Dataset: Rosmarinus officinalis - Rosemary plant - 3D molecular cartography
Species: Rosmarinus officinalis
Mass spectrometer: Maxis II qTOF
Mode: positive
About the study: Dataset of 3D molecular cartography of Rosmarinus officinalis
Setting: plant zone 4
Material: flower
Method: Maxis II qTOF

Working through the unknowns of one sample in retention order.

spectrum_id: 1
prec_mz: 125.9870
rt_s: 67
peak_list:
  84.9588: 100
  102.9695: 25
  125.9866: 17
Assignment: Reads as calcium adduct ion (CaC3H4NO2+). This scan alone may not settle the call. Confidence 0.79.

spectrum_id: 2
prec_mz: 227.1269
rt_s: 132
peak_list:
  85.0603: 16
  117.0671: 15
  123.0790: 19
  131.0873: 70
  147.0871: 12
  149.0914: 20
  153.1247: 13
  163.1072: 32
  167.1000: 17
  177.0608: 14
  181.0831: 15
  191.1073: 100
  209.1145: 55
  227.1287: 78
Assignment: Best ion formula, uncertain: C12H19O4+.

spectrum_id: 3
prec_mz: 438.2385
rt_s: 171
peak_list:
  147.0436: 16  # C9H7O2+ coumaroyl acylium
  204.1108: 30
  218.1108: 16
  257.7438: 15
  292.2020: 10  # C16H26N3O2+
  421.2011: 10
  438.2336: 100  # C25H32N3O4+ precursor
Assignment: Likely Dicoumaroyl Spermidine, O=C(C=Cc1ccc(O)cc1)NCCCCNCCCNC(=O)C=Cc1ccc(O)cc1 (C25H31N3O4, [M+H]+). This scan alone may not settle the call. Confidence 0.74.
Possible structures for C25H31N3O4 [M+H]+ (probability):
Dicoumaroyl Spermidine, O=C(C=Cc1ccc(O)cc1)NCCCCNCCCNC(=O)C=Cc1ccc(O)cc1 0.74
none of these 0.26

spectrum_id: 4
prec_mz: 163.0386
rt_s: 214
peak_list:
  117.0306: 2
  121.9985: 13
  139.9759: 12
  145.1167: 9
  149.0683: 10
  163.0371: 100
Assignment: Best ion formula, uncertain: C9H7O3+.

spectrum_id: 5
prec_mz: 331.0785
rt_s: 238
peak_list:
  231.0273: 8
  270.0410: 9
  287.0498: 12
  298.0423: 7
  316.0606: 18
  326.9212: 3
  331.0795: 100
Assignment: The ion is C17H15O7+. This scan alone may not settle the call.

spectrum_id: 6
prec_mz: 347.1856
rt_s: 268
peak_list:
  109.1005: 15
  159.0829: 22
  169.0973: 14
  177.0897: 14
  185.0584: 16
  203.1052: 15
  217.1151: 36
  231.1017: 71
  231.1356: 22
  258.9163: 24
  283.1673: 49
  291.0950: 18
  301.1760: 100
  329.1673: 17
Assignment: The ion is C20H27O5+.

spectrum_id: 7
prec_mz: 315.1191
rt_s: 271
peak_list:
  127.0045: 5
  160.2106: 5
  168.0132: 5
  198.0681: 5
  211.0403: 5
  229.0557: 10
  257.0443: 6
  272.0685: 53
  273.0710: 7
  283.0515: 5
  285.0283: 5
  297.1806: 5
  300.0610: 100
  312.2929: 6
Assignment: The ion is C16H20NaO5+. Another ion of the same compound would help confirm this.

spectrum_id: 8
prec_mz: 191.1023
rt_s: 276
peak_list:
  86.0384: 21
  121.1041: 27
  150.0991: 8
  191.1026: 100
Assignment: Best ion formula, uncertain: C10H16NaO2+. This scan alone may not settle the call.

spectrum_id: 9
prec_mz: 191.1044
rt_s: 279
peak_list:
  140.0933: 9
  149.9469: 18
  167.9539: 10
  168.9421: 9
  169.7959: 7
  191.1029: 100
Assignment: Best ion formula, uncertain: C10H16NaO2+. This scan alone may not settle the call.

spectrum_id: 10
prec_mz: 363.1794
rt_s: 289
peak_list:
  203.1027: 15
  211.0725: 27
  214.0666: 6
  217.0905: 17
  229.0853: 22  # C14H13O3+
  230.0974: 27
  231.0967: 22
  239.1746: 10
  244.1095: 50
  257.1125: 39
  282.1566: 17
  300.1708: 100
  321.1346: 25  # C17H21O6+ (loss of C3H6)
  363.1828: 9  # C20H27O6+ precursor
Assignment: The ion is C20H27O6+. This scan alone may not settle the call. Confidence 0.90.

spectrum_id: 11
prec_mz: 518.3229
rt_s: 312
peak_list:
  70.0083: 10
  184.0741: 100
  187.1470: 8  # C14H19+
  194.2099: 3
  477.8477: 2
  518.3276: 32  # C26H49NO7P+ precursor
Assignment: Probably LPC 18:3, C26H48NO7P, as [M+H]+. Confidence 0.75.

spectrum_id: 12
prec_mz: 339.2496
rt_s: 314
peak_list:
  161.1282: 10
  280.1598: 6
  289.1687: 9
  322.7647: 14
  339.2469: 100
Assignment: Best ion formula, uncertain: C18H36NaO4+. Another ion of the same compound would help confirm this.

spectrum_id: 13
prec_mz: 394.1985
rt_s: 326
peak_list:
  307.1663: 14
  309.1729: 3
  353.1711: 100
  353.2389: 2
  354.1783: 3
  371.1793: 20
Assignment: Best ion formula, uncertain: C22H29NNaO4+. Another ion of the same compound would help confirm this. Confidence 0.55.

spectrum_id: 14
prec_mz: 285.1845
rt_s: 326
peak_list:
  178.0782: 7
  182.0824: 8
  191.1079: 16  # C12H15O2+ (loss of C7H10)
  197.0955: 31  # C14H13O+ (loss of C5H12O)
  199.0783: 13
  215.1044: 68  # C14H15O2+ (loss of C5H10)
  216.1104: 7
  217.1198: 11  # C14H17O2+ (loss of C5H8)
  225.1347: 9
  229.1233: 7  # C15H17O2+ (loss of C4H8)
  242.1242: 8
  243.1389: 20  # C16H19O2+ (loss of C3H6)
  267.1703: 43
  285.1825: 100  # C19H25O2+ precursor
Assignment: Best ion formula, uncertain: C19H25O2+. Possibly formed in the source. Confidence 0.82.

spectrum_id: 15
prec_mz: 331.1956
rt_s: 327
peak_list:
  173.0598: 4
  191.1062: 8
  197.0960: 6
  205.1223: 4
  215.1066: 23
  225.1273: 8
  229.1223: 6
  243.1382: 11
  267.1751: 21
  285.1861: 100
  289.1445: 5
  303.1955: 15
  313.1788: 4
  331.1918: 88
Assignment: Reads as calcium adduct ion (CaC16H35O2S+). Confidence 0.66.
